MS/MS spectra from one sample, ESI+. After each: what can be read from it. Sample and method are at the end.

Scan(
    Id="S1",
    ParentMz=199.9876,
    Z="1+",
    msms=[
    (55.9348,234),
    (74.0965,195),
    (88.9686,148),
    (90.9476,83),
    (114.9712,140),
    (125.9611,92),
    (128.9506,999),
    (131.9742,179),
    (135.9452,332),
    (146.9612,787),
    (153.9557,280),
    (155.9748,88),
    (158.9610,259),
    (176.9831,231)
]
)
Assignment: Reads as inorganic or metal-containing ion. Retention time: 1.2 min.

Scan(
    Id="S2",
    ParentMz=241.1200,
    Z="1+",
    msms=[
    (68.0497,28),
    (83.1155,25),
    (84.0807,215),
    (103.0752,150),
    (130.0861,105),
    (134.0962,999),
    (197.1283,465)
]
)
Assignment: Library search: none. No confident formula. By mass alone: 134.0962 C9H12N+, 130.0861 C6H12NO2+, 103.0752 C5H11O2+, 84.0807 C5H10N+. Possible markers: 84.0807 (lysine or pipecolate immonium). Retention time: 1.2 min.

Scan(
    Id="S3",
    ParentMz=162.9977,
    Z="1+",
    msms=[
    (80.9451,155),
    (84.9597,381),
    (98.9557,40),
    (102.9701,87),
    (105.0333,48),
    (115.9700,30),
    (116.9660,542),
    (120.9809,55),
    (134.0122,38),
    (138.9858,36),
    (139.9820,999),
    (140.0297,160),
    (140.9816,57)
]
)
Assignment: Reads as inorganic or metal-containing ion. This scan alone may not settle the call. Retention time: 1.3 min.

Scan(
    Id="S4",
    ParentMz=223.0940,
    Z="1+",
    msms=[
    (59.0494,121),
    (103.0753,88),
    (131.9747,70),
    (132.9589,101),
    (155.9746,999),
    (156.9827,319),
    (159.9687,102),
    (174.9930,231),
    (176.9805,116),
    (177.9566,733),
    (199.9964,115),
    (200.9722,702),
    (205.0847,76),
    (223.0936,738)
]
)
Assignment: The ion is C10H16NaO4+. Another ion of the same compound would help confirm this. Much of the strong signal is not assigned to this ion. Retention time: 1.3 min.

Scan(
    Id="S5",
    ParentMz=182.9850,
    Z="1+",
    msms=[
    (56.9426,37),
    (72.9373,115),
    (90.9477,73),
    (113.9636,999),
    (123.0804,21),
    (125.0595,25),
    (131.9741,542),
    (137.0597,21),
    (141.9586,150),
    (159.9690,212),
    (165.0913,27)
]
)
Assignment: Reads as inorganic or metal-containing ion. Retention time: 1.3 min.

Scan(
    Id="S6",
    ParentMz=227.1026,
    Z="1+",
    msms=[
    (72.0810,999,"C4H10N+ (C6H5NO4 lost)"),
    (74.0454,57),
    (76.0164,54),
    (100.1116,102),
    (122.0962,867,"C8H12N+ (C2H3NO4 lost)"),
    (139.1229,372,"C8H15N2+ (C2O4 lost)"),
    (146.9611,68),
    (153.0541,79,"C8H9O3+ (C2H6N2O lost)"),
    (163.9400,310),
    (181.2291,54),
    (181.9509,271),
    (185.9268,85),
    (186.9564,82),
    (203.9386,314)
]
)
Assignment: Ion C10H15N2O4+, likely [M+H]+ of C10H14N2O4; structure open. Retention time: 1.3 min.

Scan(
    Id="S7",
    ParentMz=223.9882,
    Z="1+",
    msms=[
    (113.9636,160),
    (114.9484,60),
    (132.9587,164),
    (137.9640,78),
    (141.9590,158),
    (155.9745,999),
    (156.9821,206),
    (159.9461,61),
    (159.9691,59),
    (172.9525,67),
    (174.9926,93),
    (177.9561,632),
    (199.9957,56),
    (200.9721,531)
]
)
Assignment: Reads as inorganic or metal-containing ion. Retention time: 1.3 min.

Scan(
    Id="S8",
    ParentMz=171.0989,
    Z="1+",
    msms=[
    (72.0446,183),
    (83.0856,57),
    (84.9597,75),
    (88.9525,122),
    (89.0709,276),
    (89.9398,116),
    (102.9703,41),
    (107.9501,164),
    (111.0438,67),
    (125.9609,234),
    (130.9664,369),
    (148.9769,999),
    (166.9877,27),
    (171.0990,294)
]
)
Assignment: The ion is C7H16NaO3+. Another ion of the same compound would help confirm this. Much of the strong signal is not assigned to this ion. Retention time: 1.3 min.

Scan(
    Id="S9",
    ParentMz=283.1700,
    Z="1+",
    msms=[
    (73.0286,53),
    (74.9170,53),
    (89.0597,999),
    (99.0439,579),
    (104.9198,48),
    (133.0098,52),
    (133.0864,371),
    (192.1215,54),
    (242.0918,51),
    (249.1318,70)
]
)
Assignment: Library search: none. No confident formula. By mass alone: 133.0864 C6H13O3+, 99.0439 C5H7O2+, 89.0597 C4H9O2+, 73.0286 C3H5O2+. Possible markers: 133.0864 (polyethylene glycol unit), 89.0597 (polyethylene glycol unit). Retention time: 1.3 min.

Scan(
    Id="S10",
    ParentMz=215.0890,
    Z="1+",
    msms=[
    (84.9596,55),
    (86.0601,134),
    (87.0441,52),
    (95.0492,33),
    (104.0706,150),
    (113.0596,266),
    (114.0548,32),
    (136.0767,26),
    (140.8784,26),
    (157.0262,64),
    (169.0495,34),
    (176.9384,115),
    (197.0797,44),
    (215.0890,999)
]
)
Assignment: Ion formula probably C8H16NaO5+. Another ion of the same compound would help confirm this. Retention time: 1.3 min.

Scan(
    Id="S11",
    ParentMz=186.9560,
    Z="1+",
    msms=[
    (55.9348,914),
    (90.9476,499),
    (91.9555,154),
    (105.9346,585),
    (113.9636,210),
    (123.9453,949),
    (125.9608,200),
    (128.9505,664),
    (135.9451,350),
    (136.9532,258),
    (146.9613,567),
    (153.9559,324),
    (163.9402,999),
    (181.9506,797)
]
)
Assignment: Reads as inorganic or metal-containing ion. Retention time: 1.3 min.

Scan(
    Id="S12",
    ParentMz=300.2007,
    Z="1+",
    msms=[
    (89.0597,999,"C4H9O2+"),
    (107.0702,20),
    (133.0858,573,"C6H13O3+ (C6H17NO4 lost)"),
    (177.1115,130),
    (283.1745,329,"C12H27O7+ (NH3 lost)")
]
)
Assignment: Tentatively Hexaethylene glycol, OCCOCCOCCOCCOCCOCCO (C12H26O7, [M+NH4]+). Retention time: 1.3 min.
Possible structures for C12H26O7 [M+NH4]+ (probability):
0.53 Hexaethylene glycol, OCCOCCOCCOCCOCCOCCO
0.47 other

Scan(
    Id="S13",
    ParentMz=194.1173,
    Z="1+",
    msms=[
    (58.0656,165,"C3H8N+ (C8H8O2 lost)"),
    (59.0495,45,"C3H7O+ (C8H9NO lost)"),
    (73.0651,66,"C4H9O+ (C7H7NO lost)"),
    (89.0598,29),
    (103.0386,55),
    (103.0753,40,"C5H11O2+ (C6H5N lost)"),
    (107.0490,37,"C7H7O+ (C4H9NO lost)"),
    (135.0439,547,"C8H7O2+ (C3H9N lost)"),
    (136.0472,17),
    (138.0659,30),
    (149.0600,31,"C9H9O2+ (C2H7N lost)"),
    (170.9728,38),
    (176.9716,40),
    (194.1174,999,"C11H16NO2+ (precursor)")
]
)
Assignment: Tentatively (4-carboxyphenyl)methyl-trimethylazanium, C[N+](C)(C)Cc1ccc(C(=O)O)cc1 (C11H16NO2, [M]+). Retention time: 1.3 min.
Possible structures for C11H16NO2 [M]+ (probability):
0.54 (4-carboxyphenyl)methyl-trimethylazanium, C[N+](C)(C)Cc1ccc(C(=O)O)cc1
0.06 (3-carboxyphenyl)methyl-trimethylazanium, C[N+](C)(C)Cc1cccc(C(=O)O)c1
0.40 other

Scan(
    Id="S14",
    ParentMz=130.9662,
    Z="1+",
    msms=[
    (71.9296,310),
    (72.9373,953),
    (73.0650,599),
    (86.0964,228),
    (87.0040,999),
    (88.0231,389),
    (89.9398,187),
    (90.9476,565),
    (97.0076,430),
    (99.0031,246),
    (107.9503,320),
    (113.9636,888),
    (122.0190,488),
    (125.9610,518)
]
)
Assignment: Reads as iron adduct ion (FeC2H5NO2+). Retention time: 1.3 min.

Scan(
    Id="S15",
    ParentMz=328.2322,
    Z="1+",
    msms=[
    (69.0339,23),
    (70.0653,37),
    (89.0597,999,"C4H9O2+"),
    (102.0758,25),
    (133.0858,691,"C6H13O3+ (C8H21NO4 lost)"),
    (177.1117,197,"C8H17O4+ (C6H17NO3 lost)"),
    (211.2419,30),
    (239.1488,38),
    (241.7457,26),
    (283.1745,833,"C12H27O7+ (C2H7N lost)"),
    (284.1786,90),
    (298.2090,30),
    (328.2311,35,"C14H34NO7+ (precursor)")
]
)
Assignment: Tentatively CCOCCOCCOCCOCCOCCOCCO (C14H30O7, [M+NH4]+). Likely class: Organooxygen compounds. Retention time: 1.3 min.
Possible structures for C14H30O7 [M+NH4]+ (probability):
0.63 CCOCCOCCOCCOCCOCCOCCO
0.37 other

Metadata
Organism or sample type: Homo sapiens
MS platform: Q Exactive
Preparation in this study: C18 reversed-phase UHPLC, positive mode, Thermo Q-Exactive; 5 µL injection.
Time: 12:00
Method: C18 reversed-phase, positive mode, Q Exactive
Dataset: SEED - - part 1 Jan 2018
